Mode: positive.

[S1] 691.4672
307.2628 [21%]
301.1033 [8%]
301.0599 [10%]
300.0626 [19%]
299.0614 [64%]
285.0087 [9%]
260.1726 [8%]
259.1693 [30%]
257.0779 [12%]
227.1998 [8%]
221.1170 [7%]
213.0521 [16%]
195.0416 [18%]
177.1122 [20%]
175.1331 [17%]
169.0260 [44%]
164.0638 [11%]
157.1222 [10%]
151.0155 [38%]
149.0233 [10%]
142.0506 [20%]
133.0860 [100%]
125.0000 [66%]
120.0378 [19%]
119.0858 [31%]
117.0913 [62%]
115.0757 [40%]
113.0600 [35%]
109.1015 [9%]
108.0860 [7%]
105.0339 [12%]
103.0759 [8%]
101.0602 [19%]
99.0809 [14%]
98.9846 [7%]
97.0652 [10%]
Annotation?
Fragments with one fitting formula: 142.0506 C6H8NO3+, 119.0858 C9H11+, 117.0913 C6H13O2+, 115.0757 C6H11O2+, 113.0600 C6H9O2+, 109.1015 C8H13+, 103.0759 C5H11O2+, 101.0602 C5H9O2+, 99.0809 C6H11O+, 97.0652 C6H9O+. No confident formula. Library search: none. Eluted at 35.1 min.

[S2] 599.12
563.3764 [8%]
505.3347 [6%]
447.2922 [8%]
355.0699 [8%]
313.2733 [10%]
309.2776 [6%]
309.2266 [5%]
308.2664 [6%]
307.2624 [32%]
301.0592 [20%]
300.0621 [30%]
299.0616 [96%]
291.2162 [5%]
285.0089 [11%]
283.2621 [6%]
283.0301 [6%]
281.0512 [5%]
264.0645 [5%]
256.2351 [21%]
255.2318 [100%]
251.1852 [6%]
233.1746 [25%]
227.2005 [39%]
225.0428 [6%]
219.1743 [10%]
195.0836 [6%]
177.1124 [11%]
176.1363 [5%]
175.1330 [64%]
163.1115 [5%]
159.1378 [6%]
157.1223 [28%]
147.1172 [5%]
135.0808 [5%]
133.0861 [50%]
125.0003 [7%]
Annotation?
Fragments with one fitting formula: 147.1172 C11H15+, 135.0808 C9H11O+. No confident formula. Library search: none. Eluted at 35.1 min.

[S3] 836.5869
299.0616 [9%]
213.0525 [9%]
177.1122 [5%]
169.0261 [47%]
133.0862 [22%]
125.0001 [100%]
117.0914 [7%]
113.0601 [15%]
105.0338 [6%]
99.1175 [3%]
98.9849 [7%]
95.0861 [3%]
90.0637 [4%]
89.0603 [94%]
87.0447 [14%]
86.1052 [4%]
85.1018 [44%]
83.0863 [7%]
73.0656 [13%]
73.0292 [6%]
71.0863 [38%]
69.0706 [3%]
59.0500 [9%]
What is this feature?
Fragments with one fitting formula: 117.0914 C6H13O2+, 113.0601 C6H9O2+, 89.0603 C4H9O2+, 87.0447 C4H7O2+, 85.1018 C6H13+, 83.0863 C6H11+, 73.0656 C4H9O+, 73.0292 C3H5O2+, 71.0863 C5H11+, 59.0500 C3H7O+. Commonly read as 89.0603 (polyethylene glycol unit), though other structures fit. No confident formula. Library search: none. Eluted at 35.1 min.

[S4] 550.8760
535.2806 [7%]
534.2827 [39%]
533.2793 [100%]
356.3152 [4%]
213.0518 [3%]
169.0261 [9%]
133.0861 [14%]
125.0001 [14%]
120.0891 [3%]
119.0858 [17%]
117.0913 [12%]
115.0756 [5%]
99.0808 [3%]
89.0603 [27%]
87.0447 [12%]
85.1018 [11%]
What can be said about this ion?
Fragments with one fitting formula: 119.0858 C9H11+, 117.0913 C6H13O2+, 89.0603 C4H9O2+, 87.0447 C4H7O2+, 85.1018 C6H13+. Commonly read as 89.0603 (polyethylene glycol unit), though other structures fit. No confident formula. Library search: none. Eluted at 35.1 min.

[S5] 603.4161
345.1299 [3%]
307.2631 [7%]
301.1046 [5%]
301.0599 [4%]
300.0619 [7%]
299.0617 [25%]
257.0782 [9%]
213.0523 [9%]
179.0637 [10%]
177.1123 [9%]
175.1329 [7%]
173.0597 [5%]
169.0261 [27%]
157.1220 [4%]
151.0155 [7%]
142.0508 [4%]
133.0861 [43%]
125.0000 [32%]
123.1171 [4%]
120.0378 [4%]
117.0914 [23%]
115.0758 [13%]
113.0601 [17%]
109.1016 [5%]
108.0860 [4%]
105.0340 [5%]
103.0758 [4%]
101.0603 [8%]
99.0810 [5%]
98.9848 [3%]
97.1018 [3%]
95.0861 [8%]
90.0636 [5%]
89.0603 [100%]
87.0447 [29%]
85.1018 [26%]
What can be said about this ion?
Fragments with one fitting formula: 117.0914 C6H13O2+, 115.0758 C6H11O2+, 113.0601 C6H9O2+, 109.1016 C8H13+, 101.0603 C5H9O2+, 99.0810 C6H11O+, 95.0861 C7H11+, 89.0603 C4H9O2+, 87.0447 C4H7O2+, 85.1018 C6H13+. Commonly read as 89.0603 (polyethylene glycol unit), though other structures fit. No confident formula. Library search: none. Eluted at 35.1 min.

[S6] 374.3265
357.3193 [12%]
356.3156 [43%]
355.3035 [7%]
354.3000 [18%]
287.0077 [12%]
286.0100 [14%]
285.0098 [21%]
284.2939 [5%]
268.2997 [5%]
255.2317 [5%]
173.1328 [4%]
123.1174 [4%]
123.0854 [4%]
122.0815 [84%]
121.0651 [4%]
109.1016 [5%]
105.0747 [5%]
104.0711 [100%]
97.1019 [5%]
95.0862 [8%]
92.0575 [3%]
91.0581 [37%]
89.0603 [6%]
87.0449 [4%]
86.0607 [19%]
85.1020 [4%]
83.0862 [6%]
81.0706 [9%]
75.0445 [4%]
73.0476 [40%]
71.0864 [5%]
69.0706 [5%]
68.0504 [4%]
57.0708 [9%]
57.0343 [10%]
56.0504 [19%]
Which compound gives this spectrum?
Fragments with one fitting formula: 122.0815 C4H12NO3+, 109.1016 C8H13+, 104.0711 C4H10NO2+, 95.0862 C7H11+, 89.0603 C4H9O2+, 86.0607 C4H8NO+, 83.0862 C6H11+, 81.0706 C6H9+, 71.0864 C5H11+, 69.0706 C5H9+, 57.0708 C4H9+, 57.0343 C3H5O+. No confident formula. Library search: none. Eluted at 35.1 min.

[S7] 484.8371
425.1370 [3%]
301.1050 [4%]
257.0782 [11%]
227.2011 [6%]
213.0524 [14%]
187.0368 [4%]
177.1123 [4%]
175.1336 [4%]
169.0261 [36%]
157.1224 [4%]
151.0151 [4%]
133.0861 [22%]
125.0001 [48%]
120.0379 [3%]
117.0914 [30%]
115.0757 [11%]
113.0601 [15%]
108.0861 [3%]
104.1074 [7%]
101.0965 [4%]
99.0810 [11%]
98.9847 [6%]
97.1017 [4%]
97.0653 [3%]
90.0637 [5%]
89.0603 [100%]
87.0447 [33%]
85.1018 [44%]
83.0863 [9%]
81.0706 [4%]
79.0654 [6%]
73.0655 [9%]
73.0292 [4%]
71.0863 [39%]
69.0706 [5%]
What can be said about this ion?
Fragments with one fitting formula: 117.0914 C6H13O2+, 115.0757 C6H11O2+, 113.0601 C6H9O2+, 104.1074 C5H14NO+, 99.0810 C6H11O+, 89.0603 C4H9O2+, 87.0447 C4H7O2+, 85.1018 C6H13+, 83.0863 C6H11+, 73.0655 C4H9O+, 71.0863 C5H11+. Commonly read as 89.0603 (polyethylene glycol unit), though other structures fit. No confident formula. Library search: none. Eluted at 35.2 min.

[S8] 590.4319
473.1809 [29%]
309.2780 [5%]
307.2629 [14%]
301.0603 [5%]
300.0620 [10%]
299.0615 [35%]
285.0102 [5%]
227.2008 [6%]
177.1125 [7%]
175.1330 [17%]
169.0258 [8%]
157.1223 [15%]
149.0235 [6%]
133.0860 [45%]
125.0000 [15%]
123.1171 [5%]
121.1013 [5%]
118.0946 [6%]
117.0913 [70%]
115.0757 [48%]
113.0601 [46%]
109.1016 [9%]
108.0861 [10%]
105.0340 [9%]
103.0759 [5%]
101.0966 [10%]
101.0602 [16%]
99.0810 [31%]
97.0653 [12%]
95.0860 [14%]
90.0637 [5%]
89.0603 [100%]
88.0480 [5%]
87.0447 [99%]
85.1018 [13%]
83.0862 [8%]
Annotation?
Fragments with one fitting formula: 169.0258 C6H5N2O4+, 123.1171 C9H15+, 121.1013 C9H13+, 117.0913 C6H13O2+, 115.0757 C6H11O2+, 113.0601 C6H9O2+, 109.1016 C8H13+, 101.0966 C6H13O+, 101.0602 C5H9O2+, 99.0810 C6H11O+, 97.0653 C6H9O+, 95.0860 C7H11+, 89.0603 C4H9O2+, 87.0447 C4H7O2+, 85.1018 C6H13+, 83.0862 C6H11+. Commonly read as 89.0603 (polyethylene glycol unit), though other structures fit. No confident formula. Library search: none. Eluted at 35.2 min.

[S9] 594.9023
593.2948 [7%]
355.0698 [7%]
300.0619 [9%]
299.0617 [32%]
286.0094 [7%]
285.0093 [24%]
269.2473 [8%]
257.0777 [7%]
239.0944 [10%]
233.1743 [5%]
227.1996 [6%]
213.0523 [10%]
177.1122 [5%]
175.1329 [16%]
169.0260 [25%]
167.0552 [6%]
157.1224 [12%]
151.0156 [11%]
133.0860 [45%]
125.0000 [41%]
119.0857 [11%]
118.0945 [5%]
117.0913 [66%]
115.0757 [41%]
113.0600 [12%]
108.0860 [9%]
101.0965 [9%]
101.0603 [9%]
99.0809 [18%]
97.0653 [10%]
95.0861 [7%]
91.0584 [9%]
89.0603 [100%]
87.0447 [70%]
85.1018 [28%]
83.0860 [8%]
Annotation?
Fragments with one fitting formula: 119.0857 C9H11+, 117.0913 C6H13O2+, 115.0757 C6H11O2+, 113.0600 C6H9O2+, 101.0965 C6H13O+, 101.0603 C5H9O2+, 99.0809 C6H11O+, 97.0653 C6H9O+, 95.0861 C7H11+, 89.0603 C4H9O2+, 87.0447 C4H7O2+, 85.1018 C6H13+, 83.0860 C6H11+. Commonly read as 89.0603 (polyethylene glycol unit), though other structures fit. No confident formula. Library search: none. Eluted at 35.3 min.

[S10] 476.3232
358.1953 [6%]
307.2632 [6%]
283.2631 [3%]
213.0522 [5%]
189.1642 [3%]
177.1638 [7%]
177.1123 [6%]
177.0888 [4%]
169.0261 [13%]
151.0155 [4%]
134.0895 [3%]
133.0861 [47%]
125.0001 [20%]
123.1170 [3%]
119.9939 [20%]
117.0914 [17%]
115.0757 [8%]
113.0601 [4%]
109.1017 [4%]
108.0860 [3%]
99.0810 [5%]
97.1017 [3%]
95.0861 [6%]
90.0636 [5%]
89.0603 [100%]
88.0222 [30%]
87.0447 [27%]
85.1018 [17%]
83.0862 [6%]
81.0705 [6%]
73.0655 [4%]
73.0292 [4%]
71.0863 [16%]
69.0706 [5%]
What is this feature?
Fragments with one fitting formula: 117.0914 C6H13O2+, 115.0757 C6H11O2+, 99.0810 C6H11O+, 95.0861 C7H11+, 89.0603 C4H9O2+, 87.0447 C4H7O2+, 85.1018 C6H13+, 83.0862 C6H11+, 81.0705 C6H9+, 71.0863 C5H11+. Commonly read as 89.0603 (polyethylene glycol unit), though other structures fit. No confident formula. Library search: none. Eluted at 35.3 min.

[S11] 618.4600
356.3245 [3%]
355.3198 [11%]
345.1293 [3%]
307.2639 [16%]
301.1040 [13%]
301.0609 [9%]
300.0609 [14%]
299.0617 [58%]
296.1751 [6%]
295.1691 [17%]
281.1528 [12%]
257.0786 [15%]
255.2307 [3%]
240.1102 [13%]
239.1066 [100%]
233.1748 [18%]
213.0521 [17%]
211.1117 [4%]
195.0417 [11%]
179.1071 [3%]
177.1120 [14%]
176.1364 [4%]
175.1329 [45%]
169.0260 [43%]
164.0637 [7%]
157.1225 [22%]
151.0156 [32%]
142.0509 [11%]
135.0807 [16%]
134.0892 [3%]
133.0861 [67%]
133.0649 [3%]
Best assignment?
Fragments with one fitting formula: 142.0509 C6H8NO3+, 135.0807 C9H11O+. No confident formula. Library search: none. Eluted at 35.3 min.

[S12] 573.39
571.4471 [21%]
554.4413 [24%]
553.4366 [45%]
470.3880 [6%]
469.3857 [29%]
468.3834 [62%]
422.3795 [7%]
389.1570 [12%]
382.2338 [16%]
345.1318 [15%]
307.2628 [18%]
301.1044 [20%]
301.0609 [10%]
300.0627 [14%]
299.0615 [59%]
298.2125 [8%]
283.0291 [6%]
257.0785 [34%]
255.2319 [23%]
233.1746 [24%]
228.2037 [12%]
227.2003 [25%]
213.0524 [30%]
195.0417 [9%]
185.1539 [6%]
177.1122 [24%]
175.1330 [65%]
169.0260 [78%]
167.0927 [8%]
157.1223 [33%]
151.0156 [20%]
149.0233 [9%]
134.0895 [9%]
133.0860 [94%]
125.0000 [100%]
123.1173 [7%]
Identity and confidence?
Fragments with one fitting formula: 123.1173 C9H15+. No confident formula. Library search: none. Eluted at 35.3 min.

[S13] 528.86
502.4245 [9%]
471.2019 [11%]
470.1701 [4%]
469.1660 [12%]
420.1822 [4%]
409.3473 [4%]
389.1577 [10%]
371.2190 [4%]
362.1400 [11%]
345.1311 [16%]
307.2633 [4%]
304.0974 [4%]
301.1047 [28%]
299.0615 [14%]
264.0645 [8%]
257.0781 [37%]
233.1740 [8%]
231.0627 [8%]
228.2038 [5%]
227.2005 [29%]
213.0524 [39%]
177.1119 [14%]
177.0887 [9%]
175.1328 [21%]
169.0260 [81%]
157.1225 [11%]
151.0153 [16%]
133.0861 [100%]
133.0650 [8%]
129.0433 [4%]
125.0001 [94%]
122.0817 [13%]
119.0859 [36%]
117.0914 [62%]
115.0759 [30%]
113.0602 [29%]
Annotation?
Fragments with one fitting formula: 133.0650 C9H9O+, 122.0817 C4H12NO3+, 119.0859 C9H11+, 117.0914 C6H13O2+, 115.0759 C6H11O2+, 113.0602 C6H9O2+. No confident formula. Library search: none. Eluted at 35.3 min.

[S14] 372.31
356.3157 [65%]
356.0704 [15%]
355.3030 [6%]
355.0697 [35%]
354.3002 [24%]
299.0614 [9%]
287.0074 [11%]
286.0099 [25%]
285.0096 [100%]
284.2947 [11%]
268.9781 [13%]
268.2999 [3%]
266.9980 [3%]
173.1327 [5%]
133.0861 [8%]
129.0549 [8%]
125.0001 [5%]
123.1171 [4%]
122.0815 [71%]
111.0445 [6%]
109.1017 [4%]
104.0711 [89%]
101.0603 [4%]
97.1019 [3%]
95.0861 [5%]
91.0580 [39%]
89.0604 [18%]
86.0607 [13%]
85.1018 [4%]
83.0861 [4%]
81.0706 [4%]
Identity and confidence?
Fragments with one fitting formula: 129.0549 C6H9O3+, 122.0815 C4H12NO3+, 111.0445 C6H7O2+, 104.0711 C4H10NO2+, 89.0604 C4H9O2+, 86.0607 C4H8NO+. Commonly read as 89.0604 (polyethylene glycol unit), though other structures fit. No confident formula. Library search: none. Eluted at 35.3 min.

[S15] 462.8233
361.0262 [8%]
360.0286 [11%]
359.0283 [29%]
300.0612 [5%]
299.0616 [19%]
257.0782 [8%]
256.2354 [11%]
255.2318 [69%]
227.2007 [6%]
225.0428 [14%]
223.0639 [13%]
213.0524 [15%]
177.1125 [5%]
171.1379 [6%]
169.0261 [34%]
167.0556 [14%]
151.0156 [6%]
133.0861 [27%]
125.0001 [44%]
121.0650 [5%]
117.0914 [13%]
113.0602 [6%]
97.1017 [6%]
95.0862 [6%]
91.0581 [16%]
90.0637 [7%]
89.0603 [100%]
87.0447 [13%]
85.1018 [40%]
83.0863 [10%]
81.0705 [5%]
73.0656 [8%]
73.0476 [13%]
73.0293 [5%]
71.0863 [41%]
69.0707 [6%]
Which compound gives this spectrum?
Fragments with one fitting formula: 117.0914 C6H13O2+, 113.0602 C6H9O2+, 97.1017 C7H13+, 95.0862 C7H11+, 89.0603 C4H9O2+, 87.0447 C4H7O2+, 85.1018 C6H13+, 83.0863 C6H11+, 73.0656 C4H9O+, 73.0293 C3H5O2+, 71.0863 C5H11+, 69.0707 C5H9+. Commonly read as 89.0603 (polyethylene glycol unit), though other structures fit. No confident formula. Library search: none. Eluted at 35.3 min.

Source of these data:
Organism: Theonella swinhoei
MS platform: Q Exactive
Preparation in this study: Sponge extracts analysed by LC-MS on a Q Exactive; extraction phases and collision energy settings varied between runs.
Study: Theonella swinhoei (white chemotype)
Accession: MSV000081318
